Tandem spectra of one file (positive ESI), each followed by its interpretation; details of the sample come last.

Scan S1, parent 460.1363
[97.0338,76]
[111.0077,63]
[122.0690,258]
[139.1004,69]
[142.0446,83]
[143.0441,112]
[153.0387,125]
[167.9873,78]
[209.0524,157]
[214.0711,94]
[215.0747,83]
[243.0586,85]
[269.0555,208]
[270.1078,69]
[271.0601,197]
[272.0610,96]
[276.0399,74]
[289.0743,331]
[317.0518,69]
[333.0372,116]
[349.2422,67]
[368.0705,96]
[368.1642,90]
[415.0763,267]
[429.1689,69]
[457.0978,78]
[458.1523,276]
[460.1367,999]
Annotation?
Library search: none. No confident formula. Neutral losses: C2H7N to 415.0763. Small ions: 143.0441 C5H7N2O3+, 111.0077 C5H3O3+. Elutes at 148 s.

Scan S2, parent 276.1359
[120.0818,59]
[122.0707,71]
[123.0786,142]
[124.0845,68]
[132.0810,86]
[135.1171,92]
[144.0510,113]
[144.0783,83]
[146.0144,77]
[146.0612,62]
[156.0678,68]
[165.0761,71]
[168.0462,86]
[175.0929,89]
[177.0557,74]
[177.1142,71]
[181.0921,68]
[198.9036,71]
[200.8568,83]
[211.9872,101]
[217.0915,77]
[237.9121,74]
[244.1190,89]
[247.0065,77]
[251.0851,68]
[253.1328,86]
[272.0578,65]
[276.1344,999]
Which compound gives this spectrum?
Best ion formula, uncertain: C14H18N3O3+. This scan alone may not settle the call. Elutes at 146 s.

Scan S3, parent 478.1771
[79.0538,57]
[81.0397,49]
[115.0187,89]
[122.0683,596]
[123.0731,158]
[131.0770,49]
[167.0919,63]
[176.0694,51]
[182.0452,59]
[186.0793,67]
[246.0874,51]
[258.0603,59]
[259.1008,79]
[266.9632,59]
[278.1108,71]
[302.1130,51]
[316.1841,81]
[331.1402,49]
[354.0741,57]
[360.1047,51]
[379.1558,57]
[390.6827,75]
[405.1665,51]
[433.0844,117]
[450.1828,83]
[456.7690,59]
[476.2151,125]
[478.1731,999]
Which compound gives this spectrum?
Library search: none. No confident formula. Neutral losses: CO to 450.1828. Small ions: 79.0538 C6H7+. Elutes at 141 s.

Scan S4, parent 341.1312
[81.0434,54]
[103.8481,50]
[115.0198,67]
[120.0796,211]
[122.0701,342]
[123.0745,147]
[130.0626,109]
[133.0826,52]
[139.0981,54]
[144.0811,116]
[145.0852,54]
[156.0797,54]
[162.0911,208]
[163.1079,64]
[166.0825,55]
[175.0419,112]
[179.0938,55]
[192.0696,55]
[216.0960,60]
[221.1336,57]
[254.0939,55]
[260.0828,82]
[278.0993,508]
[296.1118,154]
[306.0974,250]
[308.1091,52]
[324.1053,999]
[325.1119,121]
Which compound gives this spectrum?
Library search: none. No confident formula. Neutral losses: NH3 to 324.1053. Small ions: 156.0797 C11H10N+, 144.0811 C10H10N+. Elutes at 77 s.

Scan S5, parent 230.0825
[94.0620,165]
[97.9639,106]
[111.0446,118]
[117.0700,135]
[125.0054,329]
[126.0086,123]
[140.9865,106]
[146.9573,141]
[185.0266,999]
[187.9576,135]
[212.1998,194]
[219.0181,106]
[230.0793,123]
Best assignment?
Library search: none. No confident formula. Small ions: 117.0700 C9H9+, 111.0446 C6H7O2+. Elutes at 89 s.

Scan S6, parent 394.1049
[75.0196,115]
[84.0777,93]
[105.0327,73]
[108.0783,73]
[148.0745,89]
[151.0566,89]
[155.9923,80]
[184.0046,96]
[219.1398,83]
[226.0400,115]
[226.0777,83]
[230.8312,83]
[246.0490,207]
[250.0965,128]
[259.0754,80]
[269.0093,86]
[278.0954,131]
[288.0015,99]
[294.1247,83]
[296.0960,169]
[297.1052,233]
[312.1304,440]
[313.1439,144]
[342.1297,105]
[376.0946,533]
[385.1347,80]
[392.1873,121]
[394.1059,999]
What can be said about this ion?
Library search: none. Ranked ion formulas (unconfirmed): C15H19F3N3O4S+ (score 0.46, explains 82%). Neutral losses: H2O to 376.0946. Elutes at 180 s.

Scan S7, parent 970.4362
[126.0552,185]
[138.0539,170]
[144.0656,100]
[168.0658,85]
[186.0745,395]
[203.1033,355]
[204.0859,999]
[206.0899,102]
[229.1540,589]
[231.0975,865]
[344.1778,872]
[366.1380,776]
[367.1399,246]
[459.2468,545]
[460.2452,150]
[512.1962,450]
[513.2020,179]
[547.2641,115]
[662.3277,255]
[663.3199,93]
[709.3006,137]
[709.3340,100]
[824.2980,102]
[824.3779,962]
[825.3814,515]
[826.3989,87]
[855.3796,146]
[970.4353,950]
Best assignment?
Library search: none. No confident formula. Neutral losses: C6H10O4 to 824.3779. Small ions: 168.0658 C8H10NO3+, 144.0656 C6H10NO3+, 126.0552 C6H8NO2+. Elutes at 143 s.

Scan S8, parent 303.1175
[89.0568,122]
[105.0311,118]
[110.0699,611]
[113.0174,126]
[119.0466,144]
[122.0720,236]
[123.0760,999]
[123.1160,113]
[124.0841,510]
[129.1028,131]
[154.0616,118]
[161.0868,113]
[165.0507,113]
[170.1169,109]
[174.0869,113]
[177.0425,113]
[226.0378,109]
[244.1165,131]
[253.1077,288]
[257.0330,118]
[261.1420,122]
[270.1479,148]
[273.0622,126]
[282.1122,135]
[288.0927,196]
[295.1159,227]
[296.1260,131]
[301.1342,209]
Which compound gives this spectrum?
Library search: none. No confident formula. Small ions: 129.1028 C6H13N2O+, 123.1160 C9H15+. Elutes at 146 s.

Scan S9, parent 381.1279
[117.0704,103] [C9H9+]
[122.0236,97] [C6H4NO2+]
[124.0870,247]
[130.0653,265] [C9H8N+]
[132.0797,247] [C9H10N+]
[143.0692,78] [C7H11O3+]
[146.0572,140]
[157.0701,87]
[170.0591,128] [C11H8NO+]
[176.0609,103] [C14H8+•]
[186.0375,147]
[188.0691,999] [C11H10NO2+]
[189.0730,131]
[194.0659,87] [C6H12NO6+]
[203.0611,100]
[206.0703,94]
[212.0690,87] [C13H10NO2+]
[225.0336,112] [C5H9N2O8+]
[229.1044,122]
[232.0454,197] [C8H10NO7+]
[256.0657,100]
[283.1855,87]
[288.0863,131] [C15H14NO5+ (loss of C2H7NO3)]
[345.1058,131] [C17H17N2O6+ (loss of 2 H2O)]
[347.0864,94] [C16H15N2O7+ (loss of CH6O)]
[362.9260,84]
[363.1147,484]
[381.1298,662] [precursor]
Best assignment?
Best ion formula, uncertain: C17H21N2O8+. (p = 0.66). Elutes at 127 s.

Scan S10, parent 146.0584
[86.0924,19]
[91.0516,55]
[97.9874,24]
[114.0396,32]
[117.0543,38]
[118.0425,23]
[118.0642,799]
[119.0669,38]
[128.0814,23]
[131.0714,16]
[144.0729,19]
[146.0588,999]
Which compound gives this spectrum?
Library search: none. No confident formula. Neutral losses: CO to 118.0642. Small ions: 118.0642 C8H8N+. Elutes at 122 s.

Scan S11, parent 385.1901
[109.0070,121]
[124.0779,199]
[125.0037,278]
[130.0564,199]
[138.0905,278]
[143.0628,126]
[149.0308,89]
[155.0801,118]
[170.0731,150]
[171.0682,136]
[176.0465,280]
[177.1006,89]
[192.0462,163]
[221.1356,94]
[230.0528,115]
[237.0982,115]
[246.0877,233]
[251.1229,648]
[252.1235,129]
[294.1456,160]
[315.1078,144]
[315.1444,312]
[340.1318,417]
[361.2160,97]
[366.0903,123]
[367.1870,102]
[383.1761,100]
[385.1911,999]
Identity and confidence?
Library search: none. No confident formula. Neutral losses: C2H7N to 340.1318. Elutes at 138 s.

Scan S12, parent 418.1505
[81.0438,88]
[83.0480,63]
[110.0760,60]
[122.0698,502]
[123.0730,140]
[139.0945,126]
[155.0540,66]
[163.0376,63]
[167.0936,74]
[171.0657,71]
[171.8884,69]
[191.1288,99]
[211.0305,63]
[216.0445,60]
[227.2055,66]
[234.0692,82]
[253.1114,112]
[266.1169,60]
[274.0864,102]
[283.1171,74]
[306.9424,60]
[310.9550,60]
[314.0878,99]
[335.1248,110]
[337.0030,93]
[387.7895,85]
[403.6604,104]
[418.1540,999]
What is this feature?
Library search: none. No confident formula. Small ions: 81.0438 C4H5N2+. Elutes at 156 s.

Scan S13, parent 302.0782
[79.0985,37]
[85.0285,30]
[100.0923,58]
[122.0650,33]
[124.0856,48]
[125.0220,596]
[131.0276,46] [C4H7N2OS+]
[131.0628,987] [C5H11N2S+]
[132.0673,44]
[133.0859,28]
[147.0579,43] [C5H11N2OS+]
[147.1105,28]
[157.1223,28]
[159.0470,45] [C7H11O2S+]
[162.0499,29]
[184.0834,31]
[185.0271,29]
[186.9962,32]
[187.0262,30]
[188.0140,28]
[225.0984,31]
[242.0772,70] [C9H12N3O5+ (loss of C2H4S)]
[256.0842,157]
[281.9857,52]
[283.1781,63]
[285.0786,59]
[300.1216,40]
[302.0812,999] [precursor]
Which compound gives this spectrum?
Likely CNC(=C[N+](=O)[O-])NCCSCc1ccc(C(=O)O)o1 (C11H15N3O5S, [M+H]+). This scan alone may not settle the call. (p = 0.71). Elutes at 154 s.
Possible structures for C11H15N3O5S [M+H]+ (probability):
- CNC(=C[N+](=O)[O-])NCCSCc1ccc(C(=O)O)o1: 71%
- something else: 29%

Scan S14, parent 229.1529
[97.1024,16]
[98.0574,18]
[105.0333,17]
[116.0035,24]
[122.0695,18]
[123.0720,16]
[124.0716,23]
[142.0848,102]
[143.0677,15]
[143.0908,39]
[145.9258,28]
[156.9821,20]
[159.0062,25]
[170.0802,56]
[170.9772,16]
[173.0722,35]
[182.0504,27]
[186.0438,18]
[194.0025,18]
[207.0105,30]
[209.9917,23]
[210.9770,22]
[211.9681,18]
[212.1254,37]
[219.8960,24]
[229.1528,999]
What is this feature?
Ion formula C11H21N2O3+; adduct and structure open. This scan alone may not settle the call. Elutes at 46 s.

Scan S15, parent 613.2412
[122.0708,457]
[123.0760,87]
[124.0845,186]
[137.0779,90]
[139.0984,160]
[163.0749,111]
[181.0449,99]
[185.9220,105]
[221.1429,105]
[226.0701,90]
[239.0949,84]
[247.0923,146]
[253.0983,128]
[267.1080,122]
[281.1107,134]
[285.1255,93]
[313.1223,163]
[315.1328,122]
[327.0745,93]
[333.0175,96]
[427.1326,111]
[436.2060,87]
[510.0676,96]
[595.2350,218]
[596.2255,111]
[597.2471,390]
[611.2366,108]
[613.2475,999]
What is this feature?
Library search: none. No confident formula. Small ions: 122.0708 C6H8N3+. Elutes at 169 s.

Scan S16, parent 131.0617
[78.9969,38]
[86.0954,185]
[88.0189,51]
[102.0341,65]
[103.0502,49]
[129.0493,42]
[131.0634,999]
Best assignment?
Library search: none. No confident formula. Small ions: 102.0341 C7H4N+. Elutes at 128 s.

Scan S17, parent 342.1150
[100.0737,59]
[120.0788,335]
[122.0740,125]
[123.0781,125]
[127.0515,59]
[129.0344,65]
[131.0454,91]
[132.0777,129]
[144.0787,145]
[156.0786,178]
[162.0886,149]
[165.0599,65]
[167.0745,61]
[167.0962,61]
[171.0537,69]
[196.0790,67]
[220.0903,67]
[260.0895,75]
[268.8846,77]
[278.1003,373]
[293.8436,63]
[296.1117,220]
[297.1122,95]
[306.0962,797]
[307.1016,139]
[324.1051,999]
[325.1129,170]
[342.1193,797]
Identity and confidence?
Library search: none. No confident formula. Neutral losses: H2O to 324.1051. Elutes at 76 s.

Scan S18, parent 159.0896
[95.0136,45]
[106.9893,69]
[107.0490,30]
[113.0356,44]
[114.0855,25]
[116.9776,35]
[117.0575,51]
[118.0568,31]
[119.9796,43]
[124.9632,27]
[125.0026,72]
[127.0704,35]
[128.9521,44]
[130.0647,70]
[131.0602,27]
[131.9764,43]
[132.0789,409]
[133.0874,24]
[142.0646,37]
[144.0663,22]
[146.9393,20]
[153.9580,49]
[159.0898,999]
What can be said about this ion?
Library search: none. No confident formula. Neutral losses: HCN to 132.0789. Small ions: 142.0646 C10H8N+, 131.0602 C8H7N2+, 130.0647 C9H8N+. Elutes at 122 s.

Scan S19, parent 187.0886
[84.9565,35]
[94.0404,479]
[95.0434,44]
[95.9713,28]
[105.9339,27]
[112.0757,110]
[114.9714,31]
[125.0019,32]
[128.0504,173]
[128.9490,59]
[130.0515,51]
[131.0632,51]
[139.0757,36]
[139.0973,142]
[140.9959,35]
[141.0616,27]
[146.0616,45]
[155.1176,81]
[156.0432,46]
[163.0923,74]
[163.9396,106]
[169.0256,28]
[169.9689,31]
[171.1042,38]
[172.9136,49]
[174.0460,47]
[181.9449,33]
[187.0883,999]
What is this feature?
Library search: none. No confident formula. Small ions: 139.0973 C6H11N4+, 112.0757 C6H10NO+. Elutes at 140 s.

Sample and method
Organism: Homo sapiens
MS platform: maXis
Study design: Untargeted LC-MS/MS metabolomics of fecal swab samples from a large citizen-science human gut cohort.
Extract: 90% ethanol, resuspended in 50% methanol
Clinical group: unhealthy (not otherwise specified)
Material: feces
Dataset: AmericanGut3K dataset
